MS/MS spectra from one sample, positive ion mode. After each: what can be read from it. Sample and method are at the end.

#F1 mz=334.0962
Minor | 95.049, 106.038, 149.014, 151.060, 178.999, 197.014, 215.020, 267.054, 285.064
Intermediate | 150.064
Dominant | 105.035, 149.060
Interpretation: Candidate ion formulas, none certain: C15H17N3O4P+ (100% of fragment height). tR 308 s.

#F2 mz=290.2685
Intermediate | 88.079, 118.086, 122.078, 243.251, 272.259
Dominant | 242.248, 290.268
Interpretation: C16H36NO3+; most likely C16H35NO3 as [M+H]+. No structure assigned. Likely class: Organonitrogen compounds. tR 325 s.
Candidates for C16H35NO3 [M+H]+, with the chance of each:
  N,N-bis(2-hydroxyethyl)dodecan-1-amine oxide, CCCCCCCCCCCC[N+]([O-])(CCO)CCO 0.46
  not listed 0.54

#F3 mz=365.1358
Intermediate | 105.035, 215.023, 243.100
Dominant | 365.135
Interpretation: C20H22NaO5+; most likely C20H22O5 as [M+Na]+. No structure assigned. Likely class: Benzene and substituted derivatives. A better scan would help confirm this. tR 423 s.
Candidates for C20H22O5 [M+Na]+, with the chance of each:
  Di(propylene glycol) dibenzoate, CC(COCC(C)OC(=O)c1ccccc1)OC(=O)c1ccccc1 0.20
  2-(2-benzoyloxypropoxy)propyl benzoate, CC(COC(=O)c1ccccc1)OCC(C)OC(=O)c1ccccc1 0.11
  3-(3-benzoyloxypropoxy)propyl benzoate, O=C(OCCCOCCCOC(=O)c1ccccc1)c1ccccc1 0.08
  not listed 0.61

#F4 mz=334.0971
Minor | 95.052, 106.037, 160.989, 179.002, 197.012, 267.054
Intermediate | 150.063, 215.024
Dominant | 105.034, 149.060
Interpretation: Unassigned. tR 277 s.

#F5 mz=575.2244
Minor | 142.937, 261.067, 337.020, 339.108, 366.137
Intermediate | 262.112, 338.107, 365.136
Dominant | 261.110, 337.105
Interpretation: Best ion formula, uncertain: C31H36NaO9+. tR 273 s.

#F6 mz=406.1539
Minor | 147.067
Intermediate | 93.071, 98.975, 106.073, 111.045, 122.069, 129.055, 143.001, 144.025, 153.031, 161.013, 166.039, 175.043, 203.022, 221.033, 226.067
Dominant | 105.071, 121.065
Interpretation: By mass alone: 93.071 C7H9+. tR 321 s.

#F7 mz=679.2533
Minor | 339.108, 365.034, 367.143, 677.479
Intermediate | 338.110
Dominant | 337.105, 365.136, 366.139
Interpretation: Candidate ion formulas, none certain: C40H39O10+ (95% of fragment height). tR 469 s.

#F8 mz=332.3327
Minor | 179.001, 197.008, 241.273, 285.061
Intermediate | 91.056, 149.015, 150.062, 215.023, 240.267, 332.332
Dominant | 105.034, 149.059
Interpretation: Best ion formula, uncertain: C23H42N+. Much of the strong signal is not assigned to this ion. tR 446 s.

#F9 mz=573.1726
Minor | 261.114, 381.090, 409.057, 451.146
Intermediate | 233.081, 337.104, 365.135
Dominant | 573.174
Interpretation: C30H30NaO10+; most likely C30H30O10 as [M+Na]+. No structure assigned. A better scan would help confirm this. tR 403 s.
Candidates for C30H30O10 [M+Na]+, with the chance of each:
  O=C(OCCOCCOC(=O)c1ccccc1C(=O)OCCOCCOC(=O)c1ccccc1)c1ccccc1 (in silico) 0.13
  not listed 0.87

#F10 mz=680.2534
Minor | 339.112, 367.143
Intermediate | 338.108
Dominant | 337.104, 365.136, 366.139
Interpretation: Candidate ion formulas, none certain: C32H42NO15+ (100% of fragment height); C39H38NO10+ (100% of fragment height). tR 360 s.

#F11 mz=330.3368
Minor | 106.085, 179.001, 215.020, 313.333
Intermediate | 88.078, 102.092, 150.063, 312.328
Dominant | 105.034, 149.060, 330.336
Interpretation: Ion formula C20H44NO2+; adduct and structure open. tR 408 s.

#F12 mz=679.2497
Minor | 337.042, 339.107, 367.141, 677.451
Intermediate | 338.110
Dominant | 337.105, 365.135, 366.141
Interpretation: Candidate ion formulas, none certain: C29H43O18+ (96% of fragment height). tR 438 s.

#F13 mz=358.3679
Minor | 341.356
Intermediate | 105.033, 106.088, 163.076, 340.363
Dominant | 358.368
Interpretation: Ion formula C22H48NO2+; adduct and structure open. A better scan would help confirm this. tR 457 s.

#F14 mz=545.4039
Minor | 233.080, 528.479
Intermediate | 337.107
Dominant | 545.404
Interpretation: Best ion formula, uncertain: C28H58NaO8+. Another ion of the same compound would help confirm this. tR 480 s.

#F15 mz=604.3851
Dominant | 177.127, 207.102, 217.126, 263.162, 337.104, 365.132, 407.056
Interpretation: Tentatively Cc1cc(CCC(=O)OCCOCCOCCOC(=O)CCc2cc(C)c(O)c(C(C)(C)C)c2)cc(C(C)(C)C)c1O (C34H50O8, [M+NH4]+). Likely class: Benzene and substituted derivatives. tR 450 s.
Candidates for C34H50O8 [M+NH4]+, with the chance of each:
  Cc1cc(CCC(=O)OCCOCCOCCOC(=O)CCc2cc(C)c(O)c(C(C)(C)C)c2)cc(C(C)(C)C)c1O 0.54
  CCCCc1cc(CCC(=O)OCCOCCOCCOC(=O)CCc2cc(C)c(O)c(CCCC)c2)cc(C)c1O 0.05
  CCC(C)c1cc(CCC(=O)OCCOCCOCCOC(=O)CCc2cc(C)c(O)c(C(C)CC)c2)cc(C)c1O 0.03
  not listed 0.38

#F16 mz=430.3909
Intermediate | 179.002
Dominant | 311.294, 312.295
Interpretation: [M]+ of C25H52NO4; a weak lead is bis(2-hydroxyethyl)-methyl-(2-octadecanoyloxyethyl)azanium, CCCCCCCCCCCCCCCCCC(=O)OCC[N+](C)(CCO)CCO or something close to it. A better scan would help confirm this. tR 480 s.
Candidates, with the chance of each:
  bis(2-hydroxyethyl)-methyl-(2-octadecanoyloxyethyl)azanium, CCCCCCCCCCCCCCCCCC(=O)OCC[N+](C)(CCO)CCO as [M]+ 0.56
  2-(2-prop-2-enoxyethoxy)ethyl octadecanoate, C=CCOCCOCCOC(=O)CCCCCCCCCCCCCCCCC as [M+NH4]+ 0.03
  2-[2-[2-(methylamino)ethoxy]ethoxy]ethyl octadecanoate, CCCCCCCCCCCCCCCCCC(=O)OCCOCCOCCNC as [M+H]+ 0.03
  not listed 0.38

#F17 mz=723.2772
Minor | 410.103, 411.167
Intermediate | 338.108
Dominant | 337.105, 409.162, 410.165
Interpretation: Candidate ion formulas, none certain: C42H43O11+ (100% of fragment height). tR 317 s.

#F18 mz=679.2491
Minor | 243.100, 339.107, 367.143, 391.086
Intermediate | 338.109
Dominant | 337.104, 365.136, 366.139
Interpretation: Best ion formula, uncertain: C38H40NaO10+. Another ion of the same compound would help confirm this. tR 396 s.

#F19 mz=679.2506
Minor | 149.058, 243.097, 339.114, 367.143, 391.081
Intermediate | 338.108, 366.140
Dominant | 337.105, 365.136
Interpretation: Candidate ion formulas, none certain: C38H40NaO10+ (100% of fragment height). tR 363 s.

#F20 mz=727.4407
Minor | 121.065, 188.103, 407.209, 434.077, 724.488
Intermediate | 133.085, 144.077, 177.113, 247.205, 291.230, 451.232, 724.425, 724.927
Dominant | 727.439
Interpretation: Candidate ion formulas, none certain: C42H63O10+ (79% of fragment height). tR 418 s.

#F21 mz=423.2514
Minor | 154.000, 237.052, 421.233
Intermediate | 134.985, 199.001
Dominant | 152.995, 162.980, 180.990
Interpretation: Tentatively dibutyl 2-dibutoxyphosphorylbutanedioate, CCCCOC(=O)CC(C(=O)OCCCC)P(=O)(OCCCC)OCCCC (C20H39O7P, [M+H]+). A better scan would help confirm this. tR 451 s.
Candidates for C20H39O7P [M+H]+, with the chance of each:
  dibutyl 2-dibutoxyphosphorylbutanedioate, CCCCOC(=O)CC(C(=O)OCCCC)P(=O)(OCCCC)OCCCC 0.58
  not listed 0.42

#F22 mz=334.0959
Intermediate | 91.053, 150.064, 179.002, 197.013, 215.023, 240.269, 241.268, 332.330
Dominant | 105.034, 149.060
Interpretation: No annotation. tR 444 s.

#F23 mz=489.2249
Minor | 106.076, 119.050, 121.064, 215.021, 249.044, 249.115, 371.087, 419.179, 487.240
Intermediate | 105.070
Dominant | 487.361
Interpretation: Best ion formula, uncertain: C30H33O6+. Another ion of the same compound would help confirm this. Much of the strong signal is not assigned to this ion. tR 461 s.

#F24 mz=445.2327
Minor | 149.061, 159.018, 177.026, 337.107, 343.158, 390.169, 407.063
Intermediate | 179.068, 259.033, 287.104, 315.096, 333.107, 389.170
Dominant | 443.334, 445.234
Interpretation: Best ion formula, uncertain: C20H39NaO7P+. tR 450 s.

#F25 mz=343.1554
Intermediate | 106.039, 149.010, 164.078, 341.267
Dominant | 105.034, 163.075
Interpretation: Tentatively Di(propylene glycol) dibenzoate, CC(COCC(C)OC(=O)c1ccccc1)OC(=O)c1ccccc1 (C20H22O5, [M+H]+). Likely class: Benzene and substituted derivatives. tR 441 s.
Candidates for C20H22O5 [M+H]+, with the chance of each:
  Di(propylene glycol) dibenzoate, CC(COCC(C)OC(=O)c1ccccc1)OC(=O)c1ccccc1 0.61
  2-(2-benzoyloxypropoxy)propyl benzoate, CC(COC(=O)c1ccccc1)OCC(C)OC(=O)c1ccccc1 0.11
  3-(3-benzoyloxypropoxy)propyl benzoate, O=C(OCCCOCCCOC(=O)c1ccccc1)c1ccccc1 0.10
  2-(1-benzoyloxypropan-2-yloxy)propyl benzoate, CC(COC(=O)c1ccccc1)OC(C)COC(=O)c1ccccc1 0.09
  not listed 0.09

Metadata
Instrument: maXis
Run type: blank
Method: C18 RP-UPLC maXis Impact positive mode
Tags: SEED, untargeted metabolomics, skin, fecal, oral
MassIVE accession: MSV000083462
